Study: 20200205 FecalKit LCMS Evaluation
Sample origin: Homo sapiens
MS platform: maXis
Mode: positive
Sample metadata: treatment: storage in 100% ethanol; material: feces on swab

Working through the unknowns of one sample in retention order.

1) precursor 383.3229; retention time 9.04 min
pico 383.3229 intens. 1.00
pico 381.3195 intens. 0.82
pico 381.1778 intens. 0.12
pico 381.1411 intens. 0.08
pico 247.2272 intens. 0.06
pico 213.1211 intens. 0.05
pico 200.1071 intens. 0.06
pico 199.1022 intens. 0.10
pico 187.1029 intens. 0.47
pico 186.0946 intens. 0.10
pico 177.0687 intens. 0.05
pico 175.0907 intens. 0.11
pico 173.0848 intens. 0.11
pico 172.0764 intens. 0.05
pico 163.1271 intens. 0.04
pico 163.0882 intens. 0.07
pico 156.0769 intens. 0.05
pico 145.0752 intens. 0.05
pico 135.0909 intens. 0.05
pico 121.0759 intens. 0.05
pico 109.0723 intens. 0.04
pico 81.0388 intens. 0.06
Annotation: By mass alone: 145.0752 C9H9N2+, 135.0909 C8H11N2+, 121.0759 C7H9N2+. Formula: undetermined. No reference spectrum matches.

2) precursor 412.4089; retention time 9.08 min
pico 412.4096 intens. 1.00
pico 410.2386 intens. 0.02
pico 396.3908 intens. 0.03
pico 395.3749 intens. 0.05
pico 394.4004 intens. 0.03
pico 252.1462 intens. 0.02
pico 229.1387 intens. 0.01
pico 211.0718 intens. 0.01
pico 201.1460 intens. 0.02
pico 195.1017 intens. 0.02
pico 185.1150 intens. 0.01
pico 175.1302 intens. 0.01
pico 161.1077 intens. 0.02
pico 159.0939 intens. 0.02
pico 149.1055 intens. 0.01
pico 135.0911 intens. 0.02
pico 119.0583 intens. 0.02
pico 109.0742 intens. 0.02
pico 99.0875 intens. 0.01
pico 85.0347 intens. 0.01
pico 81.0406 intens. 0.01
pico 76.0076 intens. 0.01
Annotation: By mass alone: 161.1077 C10H13N2+, 135.0911 C8H11N2+. Formula: undetermined. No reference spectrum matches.

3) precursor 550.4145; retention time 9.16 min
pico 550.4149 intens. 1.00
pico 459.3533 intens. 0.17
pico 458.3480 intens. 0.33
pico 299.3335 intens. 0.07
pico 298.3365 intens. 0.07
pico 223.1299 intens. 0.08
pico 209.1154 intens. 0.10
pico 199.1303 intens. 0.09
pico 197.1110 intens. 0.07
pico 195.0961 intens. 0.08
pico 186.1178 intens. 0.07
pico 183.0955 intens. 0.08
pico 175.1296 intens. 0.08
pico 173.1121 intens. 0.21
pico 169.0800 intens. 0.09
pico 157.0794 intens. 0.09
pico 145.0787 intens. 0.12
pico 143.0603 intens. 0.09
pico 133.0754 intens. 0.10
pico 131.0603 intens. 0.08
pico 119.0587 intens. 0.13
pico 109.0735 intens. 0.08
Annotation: By mass alone: 143.0603 C9H7N2+, 133.0754 C8H9N2+, 131.0603 C8H7N2+. Formula: undetermined. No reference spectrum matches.

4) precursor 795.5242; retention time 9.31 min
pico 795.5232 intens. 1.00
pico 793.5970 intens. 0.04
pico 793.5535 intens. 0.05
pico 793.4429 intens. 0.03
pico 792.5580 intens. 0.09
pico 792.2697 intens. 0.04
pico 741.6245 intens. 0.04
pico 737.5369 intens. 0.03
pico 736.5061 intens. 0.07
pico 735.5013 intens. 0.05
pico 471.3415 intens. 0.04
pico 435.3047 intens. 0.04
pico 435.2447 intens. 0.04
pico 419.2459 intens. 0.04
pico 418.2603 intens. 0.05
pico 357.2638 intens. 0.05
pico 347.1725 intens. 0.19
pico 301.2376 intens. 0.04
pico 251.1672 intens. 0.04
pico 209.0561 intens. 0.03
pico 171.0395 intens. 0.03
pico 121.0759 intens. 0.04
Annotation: Losses from the precursor: C2H4O2 to 735.5013. By mass alone: 171.0395 C6H7N2O4+, 121.0759 C7H9N2+. Formula: undetermined. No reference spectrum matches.

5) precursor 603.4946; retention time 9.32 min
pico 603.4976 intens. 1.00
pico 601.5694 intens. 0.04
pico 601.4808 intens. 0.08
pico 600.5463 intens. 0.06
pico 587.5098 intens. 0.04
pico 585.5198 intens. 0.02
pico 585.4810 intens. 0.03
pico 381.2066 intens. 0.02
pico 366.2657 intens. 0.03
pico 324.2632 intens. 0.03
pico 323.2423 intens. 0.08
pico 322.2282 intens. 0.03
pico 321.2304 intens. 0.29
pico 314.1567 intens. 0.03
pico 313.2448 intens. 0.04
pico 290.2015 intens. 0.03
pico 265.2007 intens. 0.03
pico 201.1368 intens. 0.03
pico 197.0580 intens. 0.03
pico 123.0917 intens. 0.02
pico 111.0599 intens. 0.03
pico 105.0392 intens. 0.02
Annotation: Losses from the precursor: H2O to 585.4810. By mass alone: 123.0917 C7H11N2+. Formula: undetermined. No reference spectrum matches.

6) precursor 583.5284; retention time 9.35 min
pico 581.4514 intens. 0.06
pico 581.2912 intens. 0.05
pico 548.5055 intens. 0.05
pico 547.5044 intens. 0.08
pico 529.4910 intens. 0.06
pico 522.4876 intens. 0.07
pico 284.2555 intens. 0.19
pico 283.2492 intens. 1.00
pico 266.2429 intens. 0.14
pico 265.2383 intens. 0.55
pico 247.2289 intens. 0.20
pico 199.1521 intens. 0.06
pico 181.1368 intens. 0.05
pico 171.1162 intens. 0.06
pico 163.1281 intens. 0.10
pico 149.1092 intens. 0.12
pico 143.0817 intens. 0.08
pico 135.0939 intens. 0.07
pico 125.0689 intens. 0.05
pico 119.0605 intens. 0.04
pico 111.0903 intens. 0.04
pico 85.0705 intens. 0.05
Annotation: By mass alone: 171.1162 C13H15+, 143.0817 C6H11N2O2+. Formula: undetermined. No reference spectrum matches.

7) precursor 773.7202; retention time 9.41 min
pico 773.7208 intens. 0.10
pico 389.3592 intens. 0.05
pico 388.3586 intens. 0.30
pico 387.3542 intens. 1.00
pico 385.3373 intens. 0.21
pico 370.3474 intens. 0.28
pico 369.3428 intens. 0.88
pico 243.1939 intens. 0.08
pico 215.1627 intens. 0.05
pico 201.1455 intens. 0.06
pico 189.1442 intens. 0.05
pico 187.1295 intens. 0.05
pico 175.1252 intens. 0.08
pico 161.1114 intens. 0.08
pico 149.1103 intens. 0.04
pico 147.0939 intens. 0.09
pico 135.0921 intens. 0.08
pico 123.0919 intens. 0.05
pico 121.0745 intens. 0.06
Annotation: By mass alone: 135.0921 C8H11N2+, 123.0919 C7H11N2+. Formula: undetermined. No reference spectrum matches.

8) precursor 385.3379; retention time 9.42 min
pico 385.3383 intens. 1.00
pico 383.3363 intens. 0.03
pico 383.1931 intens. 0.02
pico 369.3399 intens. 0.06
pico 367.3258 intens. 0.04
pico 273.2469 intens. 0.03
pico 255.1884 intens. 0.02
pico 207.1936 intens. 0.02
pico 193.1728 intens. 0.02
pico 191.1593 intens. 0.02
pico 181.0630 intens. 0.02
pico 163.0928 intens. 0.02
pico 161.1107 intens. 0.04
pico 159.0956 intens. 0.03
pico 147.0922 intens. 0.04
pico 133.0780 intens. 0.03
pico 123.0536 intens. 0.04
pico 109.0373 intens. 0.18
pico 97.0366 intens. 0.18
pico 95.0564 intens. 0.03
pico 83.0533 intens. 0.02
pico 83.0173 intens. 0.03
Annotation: Losses from the precursor: H2O to 367.3258. Formula: undetermined. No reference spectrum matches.

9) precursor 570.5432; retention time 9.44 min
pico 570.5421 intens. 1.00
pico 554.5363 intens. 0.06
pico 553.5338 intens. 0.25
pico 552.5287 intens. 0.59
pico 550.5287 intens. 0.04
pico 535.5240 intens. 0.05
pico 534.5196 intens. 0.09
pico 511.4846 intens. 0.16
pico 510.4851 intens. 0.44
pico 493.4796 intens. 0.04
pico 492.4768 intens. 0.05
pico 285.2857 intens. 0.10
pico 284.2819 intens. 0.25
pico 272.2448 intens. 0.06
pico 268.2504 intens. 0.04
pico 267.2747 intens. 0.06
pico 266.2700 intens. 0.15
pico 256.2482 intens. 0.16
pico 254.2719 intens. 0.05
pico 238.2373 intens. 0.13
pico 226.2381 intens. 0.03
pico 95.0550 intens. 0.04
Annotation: Losses from the precursor: H2O to 552.5287, 2 H2O to 534.5196. Formula: undetermined. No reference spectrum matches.

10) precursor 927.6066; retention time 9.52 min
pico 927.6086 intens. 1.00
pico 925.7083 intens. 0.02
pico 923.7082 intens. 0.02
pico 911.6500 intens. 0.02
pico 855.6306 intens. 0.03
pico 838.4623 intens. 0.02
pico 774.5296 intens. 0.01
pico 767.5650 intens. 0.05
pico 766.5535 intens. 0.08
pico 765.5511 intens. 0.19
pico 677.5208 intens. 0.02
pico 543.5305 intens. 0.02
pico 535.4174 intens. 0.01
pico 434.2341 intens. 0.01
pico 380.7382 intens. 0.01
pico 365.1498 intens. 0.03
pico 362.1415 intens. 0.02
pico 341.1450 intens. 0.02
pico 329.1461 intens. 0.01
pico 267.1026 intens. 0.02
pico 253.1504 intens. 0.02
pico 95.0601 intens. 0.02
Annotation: Losses from the precursor: C6H10O5 to 765.5511. By mass alone: 95.0601 C5H7N2+. Formula: undetermined. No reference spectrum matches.

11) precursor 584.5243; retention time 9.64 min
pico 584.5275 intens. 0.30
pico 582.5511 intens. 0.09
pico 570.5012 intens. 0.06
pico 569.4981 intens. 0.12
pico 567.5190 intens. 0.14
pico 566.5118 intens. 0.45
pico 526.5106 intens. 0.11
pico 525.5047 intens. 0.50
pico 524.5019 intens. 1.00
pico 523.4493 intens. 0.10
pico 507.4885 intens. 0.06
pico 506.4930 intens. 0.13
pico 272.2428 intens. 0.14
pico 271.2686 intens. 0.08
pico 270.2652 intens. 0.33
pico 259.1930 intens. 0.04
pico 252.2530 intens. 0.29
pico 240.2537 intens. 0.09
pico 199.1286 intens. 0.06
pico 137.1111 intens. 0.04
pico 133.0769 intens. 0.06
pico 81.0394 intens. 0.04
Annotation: Losses from the precursor: H2O to 566.5118, C2H4O2 to 524.5019. Formula: undetermined. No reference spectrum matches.

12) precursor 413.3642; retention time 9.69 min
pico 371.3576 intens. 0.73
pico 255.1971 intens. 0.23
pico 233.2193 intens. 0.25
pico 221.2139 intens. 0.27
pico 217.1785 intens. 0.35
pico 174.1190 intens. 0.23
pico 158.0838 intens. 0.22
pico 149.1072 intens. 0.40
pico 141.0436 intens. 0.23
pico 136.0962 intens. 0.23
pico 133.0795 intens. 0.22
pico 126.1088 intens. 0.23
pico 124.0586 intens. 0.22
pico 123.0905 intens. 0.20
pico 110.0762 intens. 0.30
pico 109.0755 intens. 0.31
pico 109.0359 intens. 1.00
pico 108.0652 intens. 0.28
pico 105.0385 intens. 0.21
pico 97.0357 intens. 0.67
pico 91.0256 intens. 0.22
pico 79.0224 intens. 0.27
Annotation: By mass alone: 149.1072 C9H13N2+, 136.0962 C5H14NO3+, 109.0755 C6H9N2+, 108.0652 C3H10NO3+. Formula: undetermined. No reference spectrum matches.

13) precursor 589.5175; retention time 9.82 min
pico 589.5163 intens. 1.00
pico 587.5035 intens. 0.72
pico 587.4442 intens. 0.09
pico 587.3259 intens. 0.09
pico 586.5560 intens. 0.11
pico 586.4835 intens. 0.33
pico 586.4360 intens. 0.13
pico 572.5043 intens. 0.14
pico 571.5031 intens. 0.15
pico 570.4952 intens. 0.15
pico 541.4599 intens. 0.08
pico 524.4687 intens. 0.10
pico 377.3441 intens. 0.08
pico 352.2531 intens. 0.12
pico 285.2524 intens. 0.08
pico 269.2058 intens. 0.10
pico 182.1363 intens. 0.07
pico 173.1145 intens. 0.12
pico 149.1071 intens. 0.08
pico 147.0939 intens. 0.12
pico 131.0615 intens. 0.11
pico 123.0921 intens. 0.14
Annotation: Losses from the precursor: H2O to 571.5031. By mass alone: 149.1071 C9H13N2+, 123.0921 C7H11N2+. Formula: undetermined. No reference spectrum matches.

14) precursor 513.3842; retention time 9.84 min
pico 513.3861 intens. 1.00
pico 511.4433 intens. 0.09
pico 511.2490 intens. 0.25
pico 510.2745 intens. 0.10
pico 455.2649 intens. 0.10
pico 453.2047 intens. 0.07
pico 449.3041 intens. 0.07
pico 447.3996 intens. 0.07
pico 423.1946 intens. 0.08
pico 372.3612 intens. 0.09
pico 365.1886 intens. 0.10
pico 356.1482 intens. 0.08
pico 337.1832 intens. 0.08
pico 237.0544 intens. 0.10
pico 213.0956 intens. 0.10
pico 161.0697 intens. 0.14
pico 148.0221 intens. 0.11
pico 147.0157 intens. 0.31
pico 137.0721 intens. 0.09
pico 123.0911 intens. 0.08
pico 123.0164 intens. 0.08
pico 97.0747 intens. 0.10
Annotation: Losses from the precursor: C2H8NO4P to 372.3612. By mass alone: 123.0911 C7H11N2+. Formula: undetermined. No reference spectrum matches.

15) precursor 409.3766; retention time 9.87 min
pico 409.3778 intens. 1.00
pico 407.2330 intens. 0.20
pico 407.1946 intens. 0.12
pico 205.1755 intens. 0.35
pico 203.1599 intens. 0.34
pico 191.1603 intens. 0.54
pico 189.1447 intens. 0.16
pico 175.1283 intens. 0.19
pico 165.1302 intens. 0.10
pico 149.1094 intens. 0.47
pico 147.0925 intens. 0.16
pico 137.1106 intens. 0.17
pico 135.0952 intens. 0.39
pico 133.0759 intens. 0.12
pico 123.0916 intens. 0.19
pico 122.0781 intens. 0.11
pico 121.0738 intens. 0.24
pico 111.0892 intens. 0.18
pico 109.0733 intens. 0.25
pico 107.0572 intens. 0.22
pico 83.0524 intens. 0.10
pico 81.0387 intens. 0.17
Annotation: By mass alone: 133.0759 C8H9N2+, 123.0916 C7H11N2+. Formula: undetermined. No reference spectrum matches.

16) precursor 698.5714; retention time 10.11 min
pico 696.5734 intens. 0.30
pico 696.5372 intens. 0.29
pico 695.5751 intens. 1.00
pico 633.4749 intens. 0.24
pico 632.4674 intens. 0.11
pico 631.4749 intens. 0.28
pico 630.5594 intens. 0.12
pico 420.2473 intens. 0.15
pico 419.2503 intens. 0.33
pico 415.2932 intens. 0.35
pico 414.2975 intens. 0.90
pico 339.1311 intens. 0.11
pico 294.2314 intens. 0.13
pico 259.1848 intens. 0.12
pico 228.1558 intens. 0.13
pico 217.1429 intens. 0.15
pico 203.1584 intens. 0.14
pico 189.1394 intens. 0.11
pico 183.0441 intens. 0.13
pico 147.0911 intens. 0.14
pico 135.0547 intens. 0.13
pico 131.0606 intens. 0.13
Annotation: By mass alone: 147.0911 C9H11N2+, 131.0606 C8H7N2+. Formula: undetermined. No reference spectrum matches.

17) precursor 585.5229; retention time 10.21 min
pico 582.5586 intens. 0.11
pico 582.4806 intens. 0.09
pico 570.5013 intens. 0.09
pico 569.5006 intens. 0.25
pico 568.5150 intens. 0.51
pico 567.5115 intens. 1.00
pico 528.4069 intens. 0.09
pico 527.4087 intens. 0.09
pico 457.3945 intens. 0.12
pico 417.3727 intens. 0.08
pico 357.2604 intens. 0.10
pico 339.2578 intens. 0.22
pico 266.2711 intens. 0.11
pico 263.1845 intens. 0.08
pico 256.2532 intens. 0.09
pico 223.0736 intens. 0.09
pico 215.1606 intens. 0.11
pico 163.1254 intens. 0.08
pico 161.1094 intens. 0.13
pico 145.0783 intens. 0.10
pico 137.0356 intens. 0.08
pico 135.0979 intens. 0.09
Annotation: Losses from the precursor: H2O to 567.5115. Ranked ion formulas (unconfirmed): C34H69N2O5+ (37% of fragment height). Top candidate: [M+H]+ of C34H68N2O5. If C34H69N2O5+: fragments: 567.5115 C34H67N2O4+, 263.1845 C13H27O5+. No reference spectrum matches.

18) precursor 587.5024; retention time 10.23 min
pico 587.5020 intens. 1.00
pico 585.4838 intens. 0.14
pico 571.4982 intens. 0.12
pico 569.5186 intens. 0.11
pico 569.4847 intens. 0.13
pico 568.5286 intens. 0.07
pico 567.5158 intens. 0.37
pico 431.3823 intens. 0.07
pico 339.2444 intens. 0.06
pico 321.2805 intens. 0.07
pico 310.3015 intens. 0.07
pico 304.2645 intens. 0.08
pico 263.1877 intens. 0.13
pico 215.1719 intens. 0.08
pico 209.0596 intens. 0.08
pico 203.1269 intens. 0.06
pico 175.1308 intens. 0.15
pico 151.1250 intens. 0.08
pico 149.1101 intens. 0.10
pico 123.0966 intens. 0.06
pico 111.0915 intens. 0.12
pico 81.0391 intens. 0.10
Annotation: By mass alone: 111.0915 C6H11N2+. Formula: undetermined. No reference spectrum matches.

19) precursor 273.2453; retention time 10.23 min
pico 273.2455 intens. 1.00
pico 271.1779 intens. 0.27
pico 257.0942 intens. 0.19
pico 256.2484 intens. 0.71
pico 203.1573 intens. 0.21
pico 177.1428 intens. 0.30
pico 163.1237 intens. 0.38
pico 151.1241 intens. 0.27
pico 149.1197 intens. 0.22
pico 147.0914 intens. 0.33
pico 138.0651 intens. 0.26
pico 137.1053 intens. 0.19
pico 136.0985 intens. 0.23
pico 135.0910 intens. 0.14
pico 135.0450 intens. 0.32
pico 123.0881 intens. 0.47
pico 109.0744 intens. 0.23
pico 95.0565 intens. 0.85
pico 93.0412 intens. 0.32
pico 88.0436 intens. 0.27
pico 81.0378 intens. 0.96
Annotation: Formula: undetermined. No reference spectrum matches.

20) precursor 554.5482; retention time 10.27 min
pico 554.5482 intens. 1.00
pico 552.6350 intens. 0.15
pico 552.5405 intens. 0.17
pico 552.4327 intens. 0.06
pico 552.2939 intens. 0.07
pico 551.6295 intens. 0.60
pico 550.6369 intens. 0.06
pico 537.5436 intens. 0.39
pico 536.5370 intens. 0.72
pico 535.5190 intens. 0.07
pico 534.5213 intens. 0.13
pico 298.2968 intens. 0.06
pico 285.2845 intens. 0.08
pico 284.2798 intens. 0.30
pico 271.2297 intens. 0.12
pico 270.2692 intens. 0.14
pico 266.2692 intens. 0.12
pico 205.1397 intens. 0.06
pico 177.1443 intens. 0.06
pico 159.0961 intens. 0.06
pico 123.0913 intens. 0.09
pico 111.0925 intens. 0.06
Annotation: Losses from the precursor: H2O to 536.5370. By mass alone: 123.0913 C7H11N2+, 111.0925 C6H11N2+. Formula: undetermined. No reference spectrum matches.

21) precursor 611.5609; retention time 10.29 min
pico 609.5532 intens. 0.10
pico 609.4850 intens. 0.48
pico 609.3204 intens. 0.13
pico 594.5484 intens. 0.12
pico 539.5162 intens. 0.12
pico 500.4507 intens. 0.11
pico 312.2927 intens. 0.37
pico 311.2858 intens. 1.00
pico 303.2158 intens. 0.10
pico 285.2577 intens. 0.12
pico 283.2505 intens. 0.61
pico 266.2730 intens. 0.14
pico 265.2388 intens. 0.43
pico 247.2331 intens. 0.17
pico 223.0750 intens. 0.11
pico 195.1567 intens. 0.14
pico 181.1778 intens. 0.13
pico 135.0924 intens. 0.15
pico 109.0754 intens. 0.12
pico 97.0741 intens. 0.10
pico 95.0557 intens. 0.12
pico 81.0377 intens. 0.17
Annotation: By mass alone: 109.0754 C6H9N2+. Formula: undetermined. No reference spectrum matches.
